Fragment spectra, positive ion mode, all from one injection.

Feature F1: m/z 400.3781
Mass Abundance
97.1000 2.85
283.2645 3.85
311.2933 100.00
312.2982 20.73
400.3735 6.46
Ion formula probably C24H50NO3+. Confidence 0.86. Retention 8.3 min.
Structure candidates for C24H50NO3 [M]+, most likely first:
- 2-hydroxyethyl-dimethyl-(2-octadecanoyloxyethyl)azanium, CCCCCCCCCCCCCCCCCC(=O)OCC[N+](C)(C)CCO: 0.45
- other: 0.55

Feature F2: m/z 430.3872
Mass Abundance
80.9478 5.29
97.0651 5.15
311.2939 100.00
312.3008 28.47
Ion formula C25H52NO4+; adduct and structure open. A better scan would help confirm this. Confidence 0.92. Retention 8.1 min.
Structure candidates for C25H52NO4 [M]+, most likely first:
- bis(2-hydroxyethyl)-methyl-(2-octadecanoyloxyethyl)azanium, CCCCCCCCCCCCCCCCCC(=O)OCC[N+](C)(CCO)CCO: 0.32
- other: 0.68

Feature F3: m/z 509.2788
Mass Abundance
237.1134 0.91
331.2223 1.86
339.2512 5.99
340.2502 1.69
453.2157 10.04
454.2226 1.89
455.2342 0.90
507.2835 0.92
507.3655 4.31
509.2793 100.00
Neutral losses: C4H8 to 453.2157. C29H43NaO4P+; most likely C29H43O4P as [M+Na]+. No structure assigned. This ion alone may not settle the call. Confidence 0.85. Retention 8.2 min.

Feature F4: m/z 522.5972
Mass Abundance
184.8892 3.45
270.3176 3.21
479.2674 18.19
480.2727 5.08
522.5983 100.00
Ion formula probably C36H76N+. A better scan would help confirm this. Retention 9.3 min.

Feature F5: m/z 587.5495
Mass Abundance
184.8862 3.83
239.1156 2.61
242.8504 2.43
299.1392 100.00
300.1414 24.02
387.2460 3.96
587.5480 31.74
Ion formula probably C36H72N2NaO2+. This ion alone may not settle the call. Retention 9.4 min.

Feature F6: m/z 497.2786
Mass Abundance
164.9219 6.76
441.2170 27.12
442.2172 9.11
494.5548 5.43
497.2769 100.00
C28H43NaO4P+; most likely C28H43O4P as [M+Na]+. No structure assigned. This ion alone may not settle the call. Confidence 0.84. Retention 8.4 min.

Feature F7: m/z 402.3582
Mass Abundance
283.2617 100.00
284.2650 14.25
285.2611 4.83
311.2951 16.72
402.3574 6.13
Neutral losses: C3H9NO2 to 311.2951. [M]+ of C23H48NO4; a weak lead is 2-hexadecanoyloxyethyl-bis(2-hydroxyethyl)-methylazanium, CCCCCCCCCCCCCCCC(=O)OCC[N+](C)(CCO)CCO or something close to it. Confidence 0.70. Retention 7.4 min.
Structure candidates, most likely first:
- 2-hexadecanoyloxyethyl-bis(2-hydroxyethyl)-methylazanium, CCCCCCCCCCCCCCCC(=O)OCC[N+](C)(CCO)CCO as [M]+: 0.70
- 2-[2-[2-(methylamino)ethoxy]ethoxy]ethyl hexadecanoate, CCCCCCCCCCCCCCCC(=O)OCCOCCOCCNC as [M+H]+: 0.03
- other: 0.27

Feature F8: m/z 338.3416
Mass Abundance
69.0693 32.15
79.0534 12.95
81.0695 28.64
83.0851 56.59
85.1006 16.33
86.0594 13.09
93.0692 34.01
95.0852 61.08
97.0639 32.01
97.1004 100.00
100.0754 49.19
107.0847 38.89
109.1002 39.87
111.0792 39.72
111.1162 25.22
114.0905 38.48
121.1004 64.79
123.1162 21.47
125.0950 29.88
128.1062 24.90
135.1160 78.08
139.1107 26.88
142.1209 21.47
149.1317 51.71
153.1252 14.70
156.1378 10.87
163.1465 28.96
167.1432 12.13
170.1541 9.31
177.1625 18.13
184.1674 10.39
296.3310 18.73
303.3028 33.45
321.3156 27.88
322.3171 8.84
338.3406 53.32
Neutral losses: H2O + NH3 to 303.3028, C2H2O to 296.3310. Assigned ions: 135.1160 C10H15+, 121.1004 C9H13+, 97.1004 C7H13+, 95.0852 C7H11+. C22H44NO+; most likely C22H43NO as [M+H]+. No structure assigned. Class: Fatty Acyls. Confidence 0.96. Retention 9.7 min.

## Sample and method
Organism: Homo sapiens
Mass spectrometer: maXis
Preparation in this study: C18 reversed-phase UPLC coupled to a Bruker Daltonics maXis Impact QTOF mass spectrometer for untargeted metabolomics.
Study design: Untargeted metabolomics of human fecal and plasma samples, a subset of two larger datasets, matched between the two sample types.
Method: C18 RP-UPLC, Bruker maXis Impact
Title: ONR Fecal match - ONR Plasma match
